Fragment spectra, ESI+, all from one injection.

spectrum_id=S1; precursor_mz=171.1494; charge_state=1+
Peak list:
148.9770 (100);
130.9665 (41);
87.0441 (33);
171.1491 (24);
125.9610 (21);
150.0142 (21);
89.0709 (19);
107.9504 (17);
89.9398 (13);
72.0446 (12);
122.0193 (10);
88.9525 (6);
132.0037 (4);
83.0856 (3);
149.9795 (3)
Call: Best ion formula, uncertain: C9H19N2O+. Much of the strong signal is not assigned to this ion. Observed at 233 s.

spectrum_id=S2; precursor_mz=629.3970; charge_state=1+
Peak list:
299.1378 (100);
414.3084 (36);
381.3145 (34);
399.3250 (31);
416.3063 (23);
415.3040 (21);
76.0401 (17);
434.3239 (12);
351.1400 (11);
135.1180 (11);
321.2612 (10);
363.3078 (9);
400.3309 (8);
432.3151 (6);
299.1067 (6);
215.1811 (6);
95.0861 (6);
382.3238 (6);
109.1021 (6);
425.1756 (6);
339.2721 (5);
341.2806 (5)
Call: Best ion formula, uncertain: C32H57N2O10+. Another ion of the same compound would help confirm this. Estimated probability 0.55. Observed at 233 s.
Annotated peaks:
76.0401 C2H6NO2+
95.0861 C7H11+
109.1021 C8H13+
299.1378 C17H19N2O3+
341.2806 C19H37N2O3+
351.1400 C13H23N2O9+
399.3250 C27H43O2+
415.3040 C23H43O6+
416.3063 C30H40O+•

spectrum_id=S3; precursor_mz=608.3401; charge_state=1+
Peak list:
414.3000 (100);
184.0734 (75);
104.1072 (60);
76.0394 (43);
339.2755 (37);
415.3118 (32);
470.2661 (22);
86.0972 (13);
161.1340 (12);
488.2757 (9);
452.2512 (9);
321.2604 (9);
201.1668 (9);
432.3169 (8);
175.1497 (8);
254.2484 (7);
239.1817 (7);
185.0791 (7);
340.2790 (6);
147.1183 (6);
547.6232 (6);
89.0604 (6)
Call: Fragments with one fitting formula: 104.1072 C5H14NO+, 89.0604 C4H9O2+, 86.0972 C5H12N+, 76.0394 C2H6NO2+. Often a marker: 104.1072 (choline); isomers are possible. Formula: undetermined. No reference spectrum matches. Observed at 233 s.

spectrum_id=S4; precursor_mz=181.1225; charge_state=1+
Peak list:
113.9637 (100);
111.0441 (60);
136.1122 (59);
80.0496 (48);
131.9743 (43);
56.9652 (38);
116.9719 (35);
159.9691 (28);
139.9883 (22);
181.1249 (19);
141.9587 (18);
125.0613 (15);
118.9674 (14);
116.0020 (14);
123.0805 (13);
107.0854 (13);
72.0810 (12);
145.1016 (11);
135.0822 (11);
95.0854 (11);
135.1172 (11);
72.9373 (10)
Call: Composition C11H17O2+; not identified further. May be an in-source fragment. Much of the strong signal is not assigned to this ion. Observed at 233 s.

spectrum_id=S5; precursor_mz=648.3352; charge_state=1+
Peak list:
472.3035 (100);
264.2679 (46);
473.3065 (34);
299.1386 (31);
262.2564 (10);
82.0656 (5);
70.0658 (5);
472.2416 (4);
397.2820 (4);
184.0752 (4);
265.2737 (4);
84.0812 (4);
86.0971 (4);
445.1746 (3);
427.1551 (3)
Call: Ion C32H51NNaO11+, likely [M+Na]+ of C32H51NO11; structure open. Estimated probability 0.73. Observed at 234 s.
Structure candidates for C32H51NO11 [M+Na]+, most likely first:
CC(CCC(=O)NCC(=O)O)C1CCC2C3CCC4CC(OC5OC(C(=O)O)C(O)C(O)C5O)CCC4(C)C3CC(O)C12C (in silico): 9%
Glycochenodeoxycholic acid 3-glucuronide, CC(CCC(=O)NCC(=O)O)C1CCC2C3C(O)CC4CC(OC5OC(C(=O)O)C(O)C(O)C5O)CCC4(C)C3CCC12C: 6%
CC(CCC(=O)NCC(=O)OC1OC(C(=O)O)C(O)C(O)C1O)C1CCC2C3CCC4CC(O)CCC4(C)C3CC(O)C12C (in silico): 5%
other: 80%
Annotated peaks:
70.0658 C4H8N+
82.0656 C5H8N+
184.0752 C12H10NO+
264.2679 C18H34N+
472.3035 C26H43NNaO5+

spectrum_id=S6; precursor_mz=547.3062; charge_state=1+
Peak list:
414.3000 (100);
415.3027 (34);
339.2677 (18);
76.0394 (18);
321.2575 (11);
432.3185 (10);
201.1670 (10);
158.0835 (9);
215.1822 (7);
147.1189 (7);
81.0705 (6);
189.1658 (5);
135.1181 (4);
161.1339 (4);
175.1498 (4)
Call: [M+NH4]+ of C26H43NO8S; a weak lead is CC(CCC(=O)NCC(=O)O)C1CCC2C3C(O)CC4CC(OS(=O)(=O)O)CCC4(C)C3CCC12C or something close to it. Estimated probability 0.51. Observed at 234 s.
Structure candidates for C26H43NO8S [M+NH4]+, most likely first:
CC(CCC(=O)NCC(=O)O)C1CCC2C3C(O)CC4CC(OS(=O)(=O)O)CCC4(C)C3CCC12C: 21%
glycodeoxycholic acid 3-sulfate, CC(CCC(=O)NCC(=O)O)C1CCC2C3CCC4CC(OS(=O)(=O)O)CCC4(C)C3CC(O)C12C: 5%
glycochenodeoxycholic acid 7-sulfate, CC(CCC(=O)NCC(=O)O)C1CCC2C3C(OS(=O)(=O)O)CC4CC(O)CCC4(C)C3CCC12C: 3%
other: 71%
Annotated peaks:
76.0394 C2H6NO2+
81.0705 C6H9+
189.1658 C11H25S+
201.1670 C12H25S+
215.1822 C13H27S+
339.2677 C24H35O+

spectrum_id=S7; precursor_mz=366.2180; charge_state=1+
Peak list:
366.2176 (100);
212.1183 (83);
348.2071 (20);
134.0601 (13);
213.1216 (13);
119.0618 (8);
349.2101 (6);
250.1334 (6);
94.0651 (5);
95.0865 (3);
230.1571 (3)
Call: Ion C22H28N3O2+, likely [M+H]+ of C22H27N3O2; structure open. Estimated probability 0.89. Observed at 235 s.
Annotated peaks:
94.0651 C6H8N+
134.0601 C8H8NO+
212.1183 C13H14N3+
250.1334 C16H16N3+
348.2071 C22H26N3O+ loss of H2O
366.2176 C22H28N3O2+ (precursor)

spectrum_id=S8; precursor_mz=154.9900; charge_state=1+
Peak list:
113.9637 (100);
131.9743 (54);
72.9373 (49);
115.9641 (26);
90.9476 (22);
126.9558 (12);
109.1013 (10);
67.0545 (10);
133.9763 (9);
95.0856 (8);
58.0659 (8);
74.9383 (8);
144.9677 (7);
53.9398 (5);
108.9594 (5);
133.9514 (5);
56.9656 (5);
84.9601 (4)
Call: Likely inorganic or metal-containing ion. Estimated probability 0.80. Observed at 235 s.

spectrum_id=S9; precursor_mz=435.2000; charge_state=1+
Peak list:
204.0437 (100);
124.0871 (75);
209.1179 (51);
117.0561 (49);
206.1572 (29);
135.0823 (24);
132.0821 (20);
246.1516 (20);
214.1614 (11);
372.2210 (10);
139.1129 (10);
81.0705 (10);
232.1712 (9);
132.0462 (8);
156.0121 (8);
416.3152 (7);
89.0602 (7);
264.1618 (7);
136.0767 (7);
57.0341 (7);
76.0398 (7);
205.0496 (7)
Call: Fragments with one fitting formula: 136.0767 C8H10NO+, 89.0602 C4H9O2+, 81.0705 C6H9+, 76.0398 C2H6NO2+, 57.0341 C3H5O+. Formula: undetermined. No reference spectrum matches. Observed at 236 s.

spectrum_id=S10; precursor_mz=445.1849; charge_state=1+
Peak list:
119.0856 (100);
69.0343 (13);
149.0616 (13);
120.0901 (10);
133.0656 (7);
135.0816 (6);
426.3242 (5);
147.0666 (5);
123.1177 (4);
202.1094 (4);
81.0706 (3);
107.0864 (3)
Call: Ion C24H29O8+, likely [M+H]+ of C24H28O8; structure open. This scan alone may not settle the call. Estimated probability 0.82. Observed at 236 s.
Annotated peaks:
69.0343 C4H5O+
119.0856 C9H11+
123.1177 C9H15+
133.0656 C9H9O+

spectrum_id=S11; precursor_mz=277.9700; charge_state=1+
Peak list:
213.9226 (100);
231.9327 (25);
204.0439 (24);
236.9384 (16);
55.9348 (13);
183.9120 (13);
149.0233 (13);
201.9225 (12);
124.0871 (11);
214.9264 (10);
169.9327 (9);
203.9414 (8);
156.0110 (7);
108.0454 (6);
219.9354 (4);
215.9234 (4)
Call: Likely inorganic or metal-containing ion. Estimated probability 0.80. Observed at 236 s.

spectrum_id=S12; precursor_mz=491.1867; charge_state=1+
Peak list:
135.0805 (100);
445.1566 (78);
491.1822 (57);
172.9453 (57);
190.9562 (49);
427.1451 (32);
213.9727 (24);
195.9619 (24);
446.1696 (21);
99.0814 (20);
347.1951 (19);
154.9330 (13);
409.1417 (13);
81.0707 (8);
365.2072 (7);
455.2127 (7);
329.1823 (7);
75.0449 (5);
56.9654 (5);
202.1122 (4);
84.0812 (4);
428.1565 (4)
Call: Fragments with one fitting formula: 99.0814 C6H11O+, 81.0707 C6H9+, 75.0449 C3H7O2+. Formula: undetermined. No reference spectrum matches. Observed at 237 s.

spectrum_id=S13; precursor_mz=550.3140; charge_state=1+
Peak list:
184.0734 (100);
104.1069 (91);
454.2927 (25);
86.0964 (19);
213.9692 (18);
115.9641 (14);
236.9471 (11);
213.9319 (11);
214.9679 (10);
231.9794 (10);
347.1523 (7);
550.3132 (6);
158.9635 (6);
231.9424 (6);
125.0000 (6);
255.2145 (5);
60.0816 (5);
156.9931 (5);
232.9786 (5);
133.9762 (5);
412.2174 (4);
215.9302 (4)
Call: Ion C26H49NO9P+, likely [M+H]+ of C26H48NO9P; structure open. This scan alone may not settle the call. Estimated probability 0.79. Observed at 237 s.
Annotated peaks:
60.0816 C3H10N+
86.0964 C5H12N+
104.1069 C5H14NO+
125.0000 C2H6O4P+
184.0734 C5H15NO4P+
454.2927 C21H45NO7P+ loss of C5H4O2
550.3132 C26H49NO9P+ (precursor)

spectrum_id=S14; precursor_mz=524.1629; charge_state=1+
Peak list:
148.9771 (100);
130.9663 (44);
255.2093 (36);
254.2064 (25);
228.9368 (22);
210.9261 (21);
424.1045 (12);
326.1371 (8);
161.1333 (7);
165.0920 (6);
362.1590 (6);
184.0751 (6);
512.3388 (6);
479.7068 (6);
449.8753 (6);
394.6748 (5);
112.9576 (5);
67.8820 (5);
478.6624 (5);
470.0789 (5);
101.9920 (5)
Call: Fragments with one fitting formula: 165.0920 C10H13O2+, 161.1333 C12H17+. Formula: undetermined. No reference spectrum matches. Observed at 237 s.

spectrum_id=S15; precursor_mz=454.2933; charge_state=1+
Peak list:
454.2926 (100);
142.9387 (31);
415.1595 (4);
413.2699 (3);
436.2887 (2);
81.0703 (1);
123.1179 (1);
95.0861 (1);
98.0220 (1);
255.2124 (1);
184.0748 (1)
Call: Best ion formula, uncertain: C26H41NNaO4+. Another ion of the same compound would help confirm this. Observed at 237 s.

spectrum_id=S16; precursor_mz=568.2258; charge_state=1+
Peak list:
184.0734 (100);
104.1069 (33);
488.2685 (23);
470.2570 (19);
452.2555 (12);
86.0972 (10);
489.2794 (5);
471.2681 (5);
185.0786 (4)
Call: Mass differences fit SO3 to 488.2685. Fragments with one fitting formula: 104.1069 C5H14NO+, 86.0972 C5H12N+. Often a marker: 104.1069 (choline); isomers are possible. Formula: undetermined. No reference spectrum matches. Observed at 238 s.

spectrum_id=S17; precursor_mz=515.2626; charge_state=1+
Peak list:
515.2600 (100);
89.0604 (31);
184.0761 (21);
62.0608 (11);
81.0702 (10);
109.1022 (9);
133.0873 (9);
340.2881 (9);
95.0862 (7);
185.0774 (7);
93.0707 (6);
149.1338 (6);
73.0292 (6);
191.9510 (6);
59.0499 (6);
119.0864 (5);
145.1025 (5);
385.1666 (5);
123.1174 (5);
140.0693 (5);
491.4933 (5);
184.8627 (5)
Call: Fragments with one fitting formula: 123.1174 C9H15+, 119.0864 C9H11+, 109.1022 C8H13+, 95.0862 C7H11+, 93.0707 C7H9+, 89.0604 C4H9O2+, 81.0702 C6H9+, 73.0292 C3H5O2+, 62.0608 C2H8NO+, 59.0499 C3H7O+. Often a marker: 89.0604 (polyethylene glycol unit); isomers are possible. Formula: undetermined. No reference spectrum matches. Observed at 239 s.

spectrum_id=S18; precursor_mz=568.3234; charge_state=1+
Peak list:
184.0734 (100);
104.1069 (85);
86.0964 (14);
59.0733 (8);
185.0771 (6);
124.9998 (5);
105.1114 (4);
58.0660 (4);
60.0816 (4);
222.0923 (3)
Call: A weak lead: PC 18:1;O2, C26H50NO10P, [M+H]+. Estimated probability 0.66. Observed at 240 s.
Annotated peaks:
58.0660 C3H8N+
86.0964 C5H12N+
104.1069 C5H14NO+
124.9998 C2H6O4P+
184.0734 C5H15NO4P+

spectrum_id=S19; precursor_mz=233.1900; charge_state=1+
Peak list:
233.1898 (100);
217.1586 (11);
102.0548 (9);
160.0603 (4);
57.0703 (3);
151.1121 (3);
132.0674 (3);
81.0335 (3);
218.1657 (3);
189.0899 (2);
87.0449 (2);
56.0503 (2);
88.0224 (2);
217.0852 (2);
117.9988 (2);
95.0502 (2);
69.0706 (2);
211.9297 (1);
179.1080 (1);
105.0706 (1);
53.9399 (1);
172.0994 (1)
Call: Best ion formula, uncertain: C16H25O+. This spectrum alone may not be enough to confirm it. Observed at 242 s.

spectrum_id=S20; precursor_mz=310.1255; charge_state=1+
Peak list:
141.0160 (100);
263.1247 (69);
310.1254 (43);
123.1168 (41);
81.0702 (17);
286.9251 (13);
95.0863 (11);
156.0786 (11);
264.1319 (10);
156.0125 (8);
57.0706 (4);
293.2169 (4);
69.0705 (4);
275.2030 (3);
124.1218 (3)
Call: Best ion formula, uncertain: C13H21NNaO6+. Estimated probability 0.62. Observed at 242 s.
Annotated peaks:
57.0706 C4H9+
81.0702 C6H9+
95.0863 C7H11+
123.1168 C9H15+
141.0160 C4H6NaO4+
156.0786 C9H11NNa+
310.1254 C13H21NNaO6+ (precursor)

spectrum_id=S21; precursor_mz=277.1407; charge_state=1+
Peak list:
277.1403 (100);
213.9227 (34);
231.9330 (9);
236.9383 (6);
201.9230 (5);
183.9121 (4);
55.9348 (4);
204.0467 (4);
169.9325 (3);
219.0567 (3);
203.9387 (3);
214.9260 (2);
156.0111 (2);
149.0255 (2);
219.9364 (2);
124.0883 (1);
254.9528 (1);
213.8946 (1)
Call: Best ion formula, uncertain: C14H22NaO4+. Another ion of the same compound would help confirm this. Observed at 243 s.

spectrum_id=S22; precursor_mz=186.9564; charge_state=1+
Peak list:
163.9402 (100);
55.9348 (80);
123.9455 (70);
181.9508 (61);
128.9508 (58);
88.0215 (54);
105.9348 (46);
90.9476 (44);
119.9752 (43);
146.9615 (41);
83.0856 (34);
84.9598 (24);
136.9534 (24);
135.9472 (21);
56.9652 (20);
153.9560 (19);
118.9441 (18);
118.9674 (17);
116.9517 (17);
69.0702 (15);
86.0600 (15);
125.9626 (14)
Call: Likely inorganic or metal-containing ion. Estimated probability 0.80. Observed at 244 s.

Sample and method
Organism or sample type: Homo sapiens
Mass spectrometer: Q Exactive
Preparation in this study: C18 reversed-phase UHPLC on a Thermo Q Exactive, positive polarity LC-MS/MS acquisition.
Method: C18 RP-UHPLC, positive mode, Q Exactive
Material: blood plasma
Study: ONR HumanStudy
